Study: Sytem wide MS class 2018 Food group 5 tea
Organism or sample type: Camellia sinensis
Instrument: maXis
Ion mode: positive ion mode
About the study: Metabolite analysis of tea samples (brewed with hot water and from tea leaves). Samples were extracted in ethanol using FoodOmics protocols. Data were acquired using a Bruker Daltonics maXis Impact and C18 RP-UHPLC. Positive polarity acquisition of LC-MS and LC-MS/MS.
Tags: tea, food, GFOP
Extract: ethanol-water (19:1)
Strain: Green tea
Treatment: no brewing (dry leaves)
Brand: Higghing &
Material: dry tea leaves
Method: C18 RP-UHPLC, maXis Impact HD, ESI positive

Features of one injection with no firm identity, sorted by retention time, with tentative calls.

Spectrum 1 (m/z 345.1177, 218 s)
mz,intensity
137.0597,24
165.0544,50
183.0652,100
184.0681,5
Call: Neutral losses: C6H10O5 to 183.0652, C6H12O6 to 165.0544. Tentatively Annphenone, COc1cc(OC2OC(CO)C(O)C(O)C2O)cc(O)c1C(C)=O or a related isomer (C15H20O9, [M+H]+).
Candidates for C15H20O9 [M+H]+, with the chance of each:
- 16% Annphenone, COc1cc(OC2OC(CO)C(O)C(O)C2O)cc(O)c1C(C)=O
- 10% pleoside, COc1cc(O)c(C(C)=O)c(OC2OC(CO)C(O)C(O)C2O)c1
- 74% not listed

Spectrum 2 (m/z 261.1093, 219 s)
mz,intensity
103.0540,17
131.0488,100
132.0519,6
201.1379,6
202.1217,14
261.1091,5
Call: Low-mass fragments fit 103.0540 C8H7+.

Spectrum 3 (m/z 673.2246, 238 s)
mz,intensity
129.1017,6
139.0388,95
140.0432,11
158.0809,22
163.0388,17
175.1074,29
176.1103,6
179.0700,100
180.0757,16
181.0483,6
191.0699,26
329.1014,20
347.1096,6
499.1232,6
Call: Low-mass fragments fit 158.0809 C7H12NO3+, 139.0388 C7H7O3+.

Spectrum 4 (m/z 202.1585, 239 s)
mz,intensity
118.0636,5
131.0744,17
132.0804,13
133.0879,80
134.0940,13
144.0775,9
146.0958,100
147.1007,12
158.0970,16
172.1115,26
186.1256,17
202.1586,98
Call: Neutral losses: C4H8 to 146.0958. Fragments: 172.1115 C12H14N+, 146.0958 C10H12N+, 132.0804 C9H10N+. C14H20N+; most likely C14H19N as [M+H]+. No structure assigned.

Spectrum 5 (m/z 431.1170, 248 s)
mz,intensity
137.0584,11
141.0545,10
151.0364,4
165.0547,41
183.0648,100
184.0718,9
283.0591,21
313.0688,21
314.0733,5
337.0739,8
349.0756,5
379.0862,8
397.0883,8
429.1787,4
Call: Assigned ions: 313.0688 C17H13O6+, 283.0591 C16H11O5+, 183.0648 C9H11O4+, 165.0547 C9H9O3+, 141.0545 C7H9O3+, 137.0584 C8H9O2+. C18H23O12+; most likely C18H22O12 as [M+H]+. No structure assigned.

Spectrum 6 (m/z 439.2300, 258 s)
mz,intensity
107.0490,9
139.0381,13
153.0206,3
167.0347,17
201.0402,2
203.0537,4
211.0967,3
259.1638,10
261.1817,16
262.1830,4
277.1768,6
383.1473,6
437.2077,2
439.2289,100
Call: Neutral losses: C6H10O5 to 277.1768. C21H36NaO8+; most likely C21H36O8 as [M+Na]+. No structure assigned.

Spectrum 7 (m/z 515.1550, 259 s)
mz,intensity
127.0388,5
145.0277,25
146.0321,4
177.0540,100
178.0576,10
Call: Assigned ions: 177.0540 C10H9O3+, 145.0277 C9H5O2+, 127.0388 C6H7O3+. Tentative composition C26H27O11+.

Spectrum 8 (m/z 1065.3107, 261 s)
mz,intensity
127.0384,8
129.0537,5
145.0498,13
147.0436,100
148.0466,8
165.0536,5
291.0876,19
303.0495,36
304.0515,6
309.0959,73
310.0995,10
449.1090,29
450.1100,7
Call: Fragments: 449.1090 C21H21O11+, 309.0959 C15H17O7+, 303.0495 C15H11O7+, 147.0436 C9H7O2+, 145.0498 C6H9O4+, 127.0384 C6H7O3+. Tentatively CC1OC(Oc2cc(O)c3c(=O)c(OC4OC(COC5OC(C)C(OC(=O)C=Cc6ccc(O)cc6)C(OC6OC(CO)C(O)C(O)C6O)C5O)C(O)C(O)C4O)c(-c4ccc(O)c(O)c4)oc3c2)C(O)C(O)C1O or a related isomer (C48H56O27, [M+H]+).

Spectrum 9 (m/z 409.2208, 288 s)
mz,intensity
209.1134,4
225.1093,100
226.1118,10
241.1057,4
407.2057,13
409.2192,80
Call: Likely CC(O)CC1CCC(C(C)C(=O)OC(C)CC2CCC(C(C)C(=O)O)O2)O1 (C20H34O7, [M+Na]+). Likely class: Carboxylic acids and derivatives.
Candidates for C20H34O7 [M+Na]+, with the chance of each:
- 71% CC(O)CC1CCC(C(C)C(=O)OC(C)CC2CCC(C(C)C(=O)O)O2)O1
- 29% not listed

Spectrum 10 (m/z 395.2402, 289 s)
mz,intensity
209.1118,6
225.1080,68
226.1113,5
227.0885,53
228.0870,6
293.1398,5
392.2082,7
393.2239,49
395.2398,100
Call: Main product ions: 227.0885 C9H16NaO5+, 225.1080 C10H18NaO4+. Tentative composition C20H36NaO6+.

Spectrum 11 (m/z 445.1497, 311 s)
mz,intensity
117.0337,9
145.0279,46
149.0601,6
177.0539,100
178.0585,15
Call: Tentatively Diferuloyl glycerol, COc1cc(C=CC(=O)OCC(O)COC(=O)C=Cc2ccc(O)c(OC)c2)ccc1O (C23H24O9, [M+H]+). Likely class: Cinnamic acids and derivatives.
Candidates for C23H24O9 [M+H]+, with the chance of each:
- 61% Diferuloyl glycerol, COc1cc(C=CC(=O)OCC(O)COC(=O)C=Cc2ccc(O)c(OC)c2)ccc1O
- 26% 1,2-diferuloyl-glycerol, COc1cc(C=CC(=O)OCC(CO)OC(=O)C=Cc2ccc(O)c(OC)c2)ccc1O
- 13% not listed

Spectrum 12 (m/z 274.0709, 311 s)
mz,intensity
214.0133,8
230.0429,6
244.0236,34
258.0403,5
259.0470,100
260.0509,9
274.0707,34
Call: Tentatively Flindersiamine, COc1c2ccoc2nc2c(OC)c3c(cc12)OCO3 (C14H11NO5, [M+H]+).
Candidates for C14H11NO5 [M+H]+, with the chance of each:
- 61% Flindersiamine, COc1c2ccoc2nc2c(OC)c3c(cc12)OCO3
- 13% 5-Methoxymaculine, COc1c2c(cc3nc4occc4c(OC)c13)OCO2
- 26% not listed

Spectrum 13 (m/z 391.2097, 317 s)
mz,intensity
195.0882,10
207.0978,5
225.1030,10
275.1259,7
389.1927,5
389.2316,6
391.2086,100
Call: Main product ions: 275.1259 C14H20NaO4+, 207.0978 C10H16NaO3+. Tentative composition C20H32NaO6+.

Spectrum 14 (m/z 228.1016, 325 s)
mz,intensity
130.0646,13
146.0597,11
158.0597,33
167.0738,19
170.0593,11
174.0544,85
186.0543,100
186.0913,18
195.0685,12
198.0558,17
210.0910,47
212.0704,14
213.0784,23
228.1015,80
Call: Neutral losses: H2O to 210.0910, C2H2O to 186.0913, C3H6 to 186.0543. Main product ions: 212.0704 C13H10NO2+, 210.0910 C14H12NO+, 186.0913 C12H12NO+, 186.0543 C11H8NO2+, 174.0544 C10H8NO2+, 158.0597 C10H8NO+. Likely 2,2-dimethyl-4aH-pyrano[3,2-c]quinolin-5-one, CC1(C)C=CC2C(=O)N=c3ccccc3=C2O1 (C14H13NO2, [M+H]+).
Candidates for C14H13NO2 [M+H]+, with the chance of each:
- 72% 2,2-dimethyl-4aH-pyrano[3,2-c]quinolin-5-one, CC1(C)C=CC2C(=O)N=c3ccccc3=C2O1
- 28% not listed

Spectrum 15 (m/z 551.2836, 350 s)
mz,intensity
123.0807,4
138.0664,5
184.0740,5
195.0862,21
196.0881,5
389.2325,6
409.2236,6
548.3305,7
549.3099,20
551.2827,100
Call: Neutral losses: C6H10O5 to 389.2325. Low-mass fragments fit 123.0807 C8H11O+.
